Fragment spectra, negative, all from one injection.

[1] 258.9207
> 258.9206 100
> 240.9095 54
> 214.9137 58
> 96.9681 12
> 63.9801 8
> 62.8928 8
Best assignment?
Reads as inorganic or metal-containing ion. A better scan would help confirm this. (p = 0.78). Retention time: 12.4 min. Collision energy 35.

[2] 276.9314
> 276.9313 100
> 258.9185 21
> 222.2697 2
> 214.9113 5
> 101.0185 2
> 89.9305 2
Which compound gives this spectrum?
Reads as inorganic or metal-containing ion. (p = 0.65). Retention time: 12.4 min. Collision energy 35.

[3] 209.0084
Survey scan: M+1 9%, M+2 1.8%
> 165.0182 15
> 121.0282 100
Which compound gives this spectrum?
Tentative composition C9H5O6-. A better scan would help confirm this. Retention time: 12.4 min. Collision energy 35.

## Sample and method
Sample origin: Mus musculus
Acquired on: Thermo Q Exactive Orbitrap
Genotype: Akita diabetic dam
Health: diabetic pregnancy (hyperglycemic)
Material: fetal heart
Treatment: 13C-glucose infusion of dam for 3 hours
Time: embryonic day 10
Data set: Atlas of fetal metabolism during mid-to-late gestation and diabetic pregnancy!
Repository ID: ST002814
